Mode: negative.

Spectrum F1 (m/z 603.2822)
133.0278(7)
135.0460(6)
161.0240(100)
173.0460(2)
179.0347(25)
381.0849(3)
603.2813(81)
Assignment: Tentative composition C32H43O11-. Elutes at 285 s. Collision energy 30.
Assigned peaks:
  161.0240 C9H5O3-
  179.0347 C9H7O4-
  603.2813 C32H43O11- (precursor)

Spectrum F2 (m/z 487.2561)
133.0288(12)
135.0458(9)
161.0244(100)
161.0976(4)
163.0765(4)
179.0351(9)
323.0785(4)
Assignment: Tentative composition C24H39O10-. The spectrum may be mixed. Elutes at 257 s. Collision energy 30.
Assigned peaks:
  133.0288 C8H5O2-
  135.0458 C8H7O2-
  161.0244 C9H5O3-
  179.0351 C9H7O4-

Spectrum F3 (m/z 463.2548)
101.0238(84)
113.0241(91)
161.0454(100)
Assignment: The ion is C22H39O10-. Elutes at 258 s. Collision energy 30.
Candidates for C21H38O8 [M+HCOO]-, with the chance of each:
  C=CC(C)(O)CCC=C(C)CCC(OC1OC(CO)C(O)C(O)C1O)C(C)(C)O, p=30%
  CC1(O)CC(O)CC2(C)CCC(C(C)(C)OC3OC(CO)C(O)C(O)C3O)CC12, p=9%
  none of these, p=61%
Assigned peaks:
  101.0238 C4H5O3-
  113.0241 C5H5O3-
  161.0454 C6H9O5-

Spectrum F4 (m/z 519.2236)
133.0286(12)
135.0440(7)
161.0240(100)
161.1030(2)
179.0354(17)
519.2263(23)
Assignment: Tentative composition C27H35O10-. Elutes at 290 s. Collision energy 30.
Assigned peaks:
  133.0286 C8H5O2-
  135.0440 C8H7O2-
  161.0240 C9H5O3-
  179.0354 C9H7O4-
  519.2263 C27H35O10- (precursor)

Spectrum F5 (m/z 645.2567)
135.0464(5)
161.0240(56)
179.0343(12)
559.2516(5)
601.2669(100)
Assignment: Tentative composition C33H41O13-. Elutes at 278 s. Collision energy 30.
Assigned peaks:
  161.0240 C9H5O3-
  179.0343 C9H7O4-
  559.2516 C30H39O10- (loss of C3H2O3)
  601.2669 C32H41O11- (loss of CO2)

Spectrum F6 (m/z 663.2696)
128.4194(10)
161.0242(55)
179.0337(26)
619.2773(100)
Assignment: Likely formula C33H44O14 ([M-H]-, ion C33H43O14-). Elutes at 295 s. Collision energy 30.
Assigned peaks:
  161.0242 C9H5O3-
  179.0337 C9H7O4-
  619.2773 C32H43O12- (loss of CO2)

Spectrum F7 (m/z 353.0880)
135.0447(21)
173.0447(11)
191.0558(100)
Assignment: The ion is C16H17O9-. Class: Organooxygen compounds. May be an in-source fragment. Elutes at 289 s. Collision energy 30.
Assigned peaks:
  135.0447 C8H7O2-
  173.0447 C7H9O5- (loss of C9H8O4)
  191.0558 C7H11O6- (loss of C9H6O3)

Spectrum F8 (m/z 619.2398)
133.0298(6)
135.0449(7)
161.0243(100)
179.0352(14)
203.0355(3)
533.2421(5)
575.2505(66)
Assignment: Tentative composition C31H39O13-. The spectrum may be mixed. Elutes at 253 s. Collision energy 30.
Assigned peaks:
  133.0298 C8H5O2-
  135.0449 C8H7O2-
  161.0243 C9H5O3-
  179.0352 C9H7O4-
  575.2505 C30H39O11- (loss of CO2)

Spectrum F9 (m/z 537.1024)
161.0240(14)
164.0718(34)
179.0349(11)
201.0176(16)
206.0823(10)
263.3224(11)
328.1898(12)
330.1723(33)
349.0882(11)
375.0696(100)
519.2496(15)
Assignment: Likely 3,4-di-O-caffeoylquinic acid, O=C(C=Cc1ccc(O)c(O)c1)OC1CC(O)(C(=O)O)CC(O)C1OC(=O)C=Cc1ccc(O)c(O)c1 (C25H24O12, [M+Na-2H]-). Class: Organooxygen compounds. This ion alone may not settle the call. Elutes at 292 s. Collision energy 30.
Assigned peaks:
  161.0240 C9H5O3- (piece *C(=O)C=Cc1ccc(O)c(O)c1)
  179.0349 C9H7O4- caffeate
  201.0176 C9H6NaO4-

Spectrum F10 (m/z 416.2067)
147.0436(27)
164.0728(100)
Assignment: Tentative composition C23H30NO6-. This scan alone may not settle the call. Elutes at 276 s. Collision energy 30.

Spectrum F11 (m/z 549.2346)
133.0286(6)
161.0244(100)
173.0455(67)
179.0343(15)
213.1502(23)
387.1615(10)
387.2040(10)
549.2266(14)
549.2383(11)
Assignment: Tentative composition C28H37O11-. Elutes at 269 s. Collision energy 30.
Assigned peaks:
  133.0286 C8H5O2-
  161.0244 C9H5O3-
  173.0455 C7H9O5-
  179.0343 C9H7O4-
  213.1502 C12H21O3-
  387.1615 C25H23O4- (loss of C3H14O7)
  549.2266 C28H37O11- (precursor)
  549.2383 C28H37O11- (precursor)

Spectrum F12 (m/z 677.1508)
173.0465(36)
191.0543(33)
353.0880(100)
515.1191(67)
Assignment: Tentative composition C34H29O15-. Elutes at 301 s. Collision energy 30.
Candidates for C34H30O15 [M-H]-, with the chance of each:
  3,4,5-tricaffeoylquinic acid, O=C(C=Cc1ccc(O)c(O)c1)OC1CC(O)(C(=O)O)CC(OC(=O)C=Cc2ccc(O)c(O)c2)C1OC(=O)C=Cc1ccc(O)c(O)c1, p=48%
  1,3,5-Tricaffeoylquinic acid, O=C(C=Cc1ccc(O)c(O)c1)OC1CC(OC(=O)C=Cc2ccc(O)c(O)c2)(C(=O)O)CC(OC(=O)C=Cc2ccc(O)c(O)c2)C1O, p=14%
  none of these, p=38%
Assigned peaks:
  353.0880 C16H17O9-
  515.1191 C25H23O12- (loss of C9H6O3)

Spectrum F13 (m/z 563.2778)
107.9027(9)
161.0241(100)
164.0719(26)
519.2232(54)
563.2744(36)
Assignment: Likely formula C30H42O10 ([M-H]-, ion C30H41O10-). What was isolated is the M+2 isotope of that ion. Elutes at 300 s. Collision energy 30.

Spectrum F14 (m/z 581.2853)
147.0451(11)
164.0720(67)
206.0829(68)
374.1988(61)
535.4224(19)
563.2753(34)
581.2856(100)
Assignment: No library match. Ranked ion formulas (unconfirmed): C32H41N2O8- (88% of fragment height). Elutes at 288 s. Collision energy 30.

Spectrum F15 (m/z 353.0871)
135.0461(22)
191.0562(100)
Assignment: The ion is C16H17O9-. Class: Organooxygen compounds. Elutes at 299 s. Collision energy 30.
Assigned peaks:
  191.0562 C7H11O6- (loss of C9H6O3)

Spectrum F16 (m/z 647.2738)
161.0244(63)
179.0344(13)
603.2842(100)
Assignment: The ion is C33H43O13-. Elutes at 298 s. Collision energy 30.

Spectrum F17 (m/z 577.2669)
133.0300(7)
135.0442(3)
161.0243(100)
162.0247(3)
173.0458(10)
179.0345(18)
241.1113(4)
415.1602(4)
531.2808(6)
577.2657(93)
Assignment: Likely formula C30H42O11 ([M-H]-, ion C30H41O11-). This scan alone may not settle the call. Elutes at 253 s. Collision energy 30.
Assigned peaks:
  133.0300 C8H5O2-
  161.0243 C9H5O3-
  173.0458 C7H9O5-
  179.0345 C9H7O4-
  577.2657 C30H41O11- (precursor)

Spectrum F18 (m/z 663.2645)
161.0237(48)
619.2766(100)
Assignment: Likely formula C33H44O14 ([M-H]-, ion C33H43O14-). Elutes at 296 s. Collision energy 30.
Assigned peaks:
  161.0237 C9H5O3-
  619.2766 C32H43O12- (loss of CO2)

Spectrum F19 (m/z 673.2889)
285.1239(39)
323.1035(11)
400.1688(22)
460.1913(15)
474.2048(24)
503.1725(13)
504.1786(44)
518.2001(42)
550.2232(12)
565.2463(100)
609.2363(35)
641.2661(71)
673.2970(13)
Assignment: Likely formula C36H42N4O9 ([M-H]-, ion C36H41N4O9-). Class: Tetrapyrroles and derivatives. Elutes at 261 s. Collision energy 30.
Assigned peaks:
  285.1239 C16H17N2O3-
  323.1035 C18H15N2O4-
  400.1688 C29H22NO-
  460.1913 C31H26NO3-
  503.1725 C29H27O8- (loss of C7H14N4O)
  504.1786 C27H26N3O7- (loss of C9H15NO2)
  518.2001 C24H30N4O9-•
  550.2232 C34H32NO6- (loss of C2H9N3O3)
  565.2463 C33H33N4O5- (loss of C3H8O4)
  609.2363 C34H33N4O7- (loss of C2H8O2)

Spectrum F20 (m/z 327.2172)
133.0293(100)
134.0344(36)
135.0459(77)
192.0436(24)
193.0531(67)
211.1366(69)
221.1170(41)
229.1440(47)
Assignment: The ion is C18H31O5-. This scan alone may not settle the call. Some main peaks are unassigned, so the spectrum may be mixed. Elutes at 269 s. Collision energy 30.

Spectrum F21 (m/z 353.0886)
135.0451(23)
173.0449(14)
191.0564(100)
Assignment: The ion is C16H17O9-. Class: Organooxygen compounds. May be an in-source fragment. Elutes at 279 s. Collision energy 30.
Assigned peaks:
  135.0451 C8H7O2-
  173.0449 C7H9O5- (loss of C9H8O4)
  191.0564 C7H11O6- (loss of C9H6O3)

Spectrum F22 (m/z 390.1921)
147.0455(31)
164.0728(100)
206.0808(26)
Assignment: Tentative composition C21H28NO6-. This scan alone may not settle the call. Elutes at 270 s. Collision energy 30.

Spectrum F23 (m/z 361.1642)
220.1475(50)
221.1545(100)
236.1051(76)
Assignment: [M-H+HCOONa]- of C17H26O4; best candidate, uncertain: CC(C)(C)C1=CC(O)(CCC(=O)O)C=C(C(C)(C)C)C1=O. This ion alone may not settle the call. Elutes at 293 s. Collision energy 30.
Assigned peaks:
  220.1475 C14H20O2-•
  221.1545 C14H21O2- (loss of C4H5NaO4)
  236.1051 C13H16O4-•

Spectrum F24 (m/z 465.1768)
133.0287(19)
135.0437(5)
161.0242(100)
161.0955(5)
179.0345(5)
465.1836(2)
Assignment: Likely formula C23H30O10 ([M-H]-, ion C23H29O10-). Class: Cinnamic acids and derivatives. Elutes at 252 s. Collision energy 30.
Assigned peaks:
  133.0287 C8H5O2-
  161.0242 C9H5O3-
  179.0345 C9H7O4-

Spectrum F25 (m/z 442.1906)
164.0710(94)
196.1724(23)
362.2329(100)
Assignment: Likely formula C21H33NO7S ([M-H]-, ion C21H32NO7S-). Elutes at 295 s. Collision energy 30.
Candidates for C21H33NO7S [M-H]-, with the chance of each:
  O=C(CCCCCCCCCCCOS(=O)(=O)O)NC(Cc1ccccc1)C(=O)O (in silico), p=21%
  none of these, p=79%
Assigned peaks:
  164.0710 C9H10NO2-
  362.2329 C21H32NO4- (loss of SO3)

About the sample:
Species: Ipomoea batatas
Mass spectrometer: Shimadzu LCMS-9030
Sample metadata: extract: 80% methanol; method: reversed-phase C18, negative mode, Shimadzu LCMS-9030 qTOF; material: leaves; strain: Jane; number: 4; sample source: leaves Biological Replication
Data set: Metabolomic profiles of sweet potato (Ipomoea batatas) cultivars: Insights into biochemical differences
Accession: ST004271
